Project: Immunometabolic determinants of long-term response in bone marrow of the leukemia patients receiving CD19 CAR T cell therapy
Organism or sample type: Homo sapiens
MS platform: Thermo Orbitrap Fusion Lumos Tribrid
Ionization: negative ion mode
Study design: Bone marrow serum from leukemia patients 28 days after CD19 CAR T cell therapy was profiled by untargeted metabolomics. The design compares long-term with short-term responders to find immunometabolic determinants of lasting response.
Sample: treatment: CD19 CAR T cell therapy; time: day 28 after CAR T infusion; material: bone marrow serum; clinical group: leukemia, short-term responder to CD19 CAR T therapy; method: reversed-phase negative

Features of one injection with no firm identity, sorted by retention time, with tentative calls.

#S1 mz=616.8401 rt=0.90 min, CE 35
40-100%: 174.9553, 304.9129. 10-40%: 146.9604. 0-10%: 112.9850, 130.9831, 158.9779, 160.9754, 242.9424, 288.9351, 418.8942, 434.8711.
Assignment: Likely inorganic or metal-containing ion.

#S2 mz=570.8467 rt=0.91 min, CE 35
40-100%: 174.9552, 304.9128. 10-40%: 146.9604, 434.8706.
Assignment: Likely inorganic or metal-containing ion.

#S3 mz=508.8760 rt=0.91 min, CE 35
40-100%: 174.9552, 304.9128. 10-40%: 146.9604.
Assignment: Likely inorganic or metal-containing ion.

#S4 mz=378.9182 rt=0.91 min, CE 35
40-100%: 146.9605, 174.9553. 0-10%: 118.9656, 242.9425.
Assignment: Likely inorganic or metal-containing ion.

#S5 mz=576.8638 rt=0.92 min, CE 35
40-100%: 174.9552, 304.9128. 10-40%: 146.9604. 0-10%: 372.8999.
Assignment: Likely inorganic or metal-containing ion.

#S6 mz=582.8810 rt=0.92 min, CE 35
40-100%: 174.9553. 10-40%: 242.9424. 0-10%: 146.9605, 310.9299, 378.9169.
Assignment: Likely inorganic or metal-containing ion.

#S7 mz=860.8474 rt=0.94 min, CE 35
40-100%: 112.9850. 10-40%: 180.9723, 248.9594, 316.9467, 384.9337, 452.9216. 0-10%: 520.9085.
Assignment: Likely salt cluster ion: C13H9O22F6Na10-.

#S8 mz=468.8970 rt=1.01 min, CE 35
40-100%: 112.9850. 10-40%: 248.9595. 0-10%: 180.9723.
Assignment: Likely salt cluster ion: C7H3O10F6Na3K-.

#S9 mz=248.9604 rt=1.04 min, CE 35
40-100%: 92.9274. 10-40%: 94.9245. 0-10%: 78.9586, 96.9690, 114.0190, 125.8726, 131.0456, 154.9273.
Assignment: Likely inorganic or metal-containing ion.

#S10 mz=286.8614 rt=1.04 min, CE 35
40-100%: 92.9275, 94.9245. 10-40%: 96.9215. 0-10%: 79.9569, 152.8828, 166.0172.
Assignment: Likely inorganic or metal-containing ion. The spectrum may be mixed.

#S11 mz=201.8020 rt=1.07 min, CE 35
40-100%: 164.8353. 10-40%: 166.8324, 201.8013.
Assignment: Likely inorganic or metal-containing ion.

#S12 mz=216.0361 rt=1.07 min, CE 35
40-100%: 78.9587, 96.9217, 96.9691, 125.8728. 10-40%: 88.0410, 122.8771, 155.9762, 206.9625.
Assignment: Likely inorganic or metal-containing ion.

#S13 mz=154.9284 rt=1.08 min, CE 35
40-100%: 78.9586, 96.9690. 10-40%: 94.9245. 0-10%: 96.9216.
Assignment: Likely inorganic or metal-containing ion.

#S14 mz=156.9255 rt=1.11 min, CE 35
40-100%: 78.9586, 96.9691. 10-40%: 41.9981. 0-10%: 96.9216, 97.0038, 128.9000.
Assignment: Likely inorganic or metal-containing ion.

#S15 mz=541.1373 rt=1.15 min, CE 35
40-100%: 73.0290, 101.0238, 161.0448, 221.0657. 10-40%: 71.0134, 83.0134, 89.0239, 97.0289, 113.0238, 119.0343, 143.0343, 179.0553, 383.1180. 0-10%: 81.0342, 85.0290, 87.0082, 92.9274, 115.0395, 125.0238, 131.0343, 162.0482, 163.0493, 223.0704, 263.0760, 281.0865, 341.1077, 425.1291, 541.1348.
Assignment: No formula scored well. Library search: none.

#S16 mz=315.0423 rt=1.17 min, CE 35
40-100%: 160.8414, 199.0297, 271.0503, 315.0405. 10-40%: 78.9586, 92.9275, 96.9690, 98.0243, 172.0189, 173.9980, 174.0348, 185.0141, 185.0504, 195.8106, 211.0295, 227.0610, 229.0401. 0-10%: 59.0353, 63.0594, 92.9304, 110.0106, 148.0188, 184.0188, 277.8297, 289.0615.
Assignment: Precursor loses CO2 to 271.0503, C3H2O3 to 229.0401. No formula scored well. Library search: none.

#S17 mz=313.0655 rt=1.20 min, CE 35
40-100%: 86.0243 [C3H4NO2-], 114.0555 [C5H8NO2- (C5H6NNaO6 lost)], 126.0167 [C3H5NNaO3- (C7H9NO5 lost)], 154.0479 [C5H9NNaO3- (C5H5NO5 lost)]. 10-40%: 56.9954 [H2NaO2-], 88.0399 [C3H6NO2-], 128.0323 [C3H7NNaO3- (C7H7NO5 lost)], 149.0326 [C5H6N2NaO2- (C5H8O6 lost)], 225.0849 [C8H14N2NaO4- (C2O4 lost)]. 0-10%: 68.0502 [C4H6N-], 108.0426, 132.0061, 140.0323, 143.0820, 151.0482, 152.0323 [C5H7NNaO3- (C5H7NO5 lost)], 154.0116 [C4H5NNaO4- (C6H9NO4 lost)], 163.0482, 165.0639, 167.0431 [C5H8N2NaO3- (C5H6O5 lost)], 171.0744, 179.0795 [C7H12N2NaO2- (C3H2O6 lost)], 207.0742 [C8H12N2NaO3- (C2H2O5 lost)], 211.0692 [C7H12N2NaO4- (C3H2O4 lost)], 223.0692 [C8H12N2NaO4- (C2H2O4 lost)], 237.0485, 269.0746 [C9H14N2NaO6- (CO2 lost)], 313.0645 [precursor].
Assignment: [M+Na-2H]- of C10H16N2O8; best candidate, uncertain: EDTA, O=C(O)CN(CCN(CC(=O)O)CC(=O)O)CC(=O)O. Another ion of the same compound would help confirm this.

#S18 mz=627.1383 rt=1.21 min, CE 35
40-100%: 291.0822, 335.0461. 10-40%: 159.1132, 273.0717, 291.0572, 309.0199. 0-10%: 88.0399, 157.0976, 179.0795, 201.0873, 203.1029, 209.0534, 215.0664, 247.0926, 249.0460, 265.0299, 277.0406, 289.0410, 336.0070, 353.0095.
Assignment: No formula scored well. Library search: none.

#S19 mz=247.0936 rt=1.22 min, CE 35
40-100%: 88.0399 [C3H6NO2- (C6H9NO4 lost)], 159.1131 [C7H15N2O2- (C2O4 lost)]. 10-40%: 247.0924 [precursor]. 0-10%: 58.0056, 59.0134, 75.0083 [C2H3O3- (C7H12N2O3 lost)], 86.0243 [C3H4NO2- (C6H11NO4 lost)], 114.0554 [C5H8NO2- (*CCN(C)CC(=O)O)], 131.0820, 132.0297, 145.0976 [C6H13N2O2- (C3H2O4 lost)], 157.0976 [C7H13N2O2- (C2H2O4 lost)], 171.0766, 203.1028 [C8H15N2O4- (CO2 lost)].
Assignment: [M-H]- of C9H16N2O6, probably 2-[2-[bis(carboxymethyl)amino]ethyl-methylamino]acetic acid, CN(CCN(CC(=O)O)CC(=O)O)CC(=O)O. Likely class: Carboxylic acids and derivatives.
Candidates for C9H16N2O6 [M-H]-, with the chance of each: 2-[2-[bis(carboxymethyl)amino]ethyl-methylamino]acetic acid, CN(CCN(CC(=O)O)CC(=O)O)CC(=O)O (0.76); other (0.24)
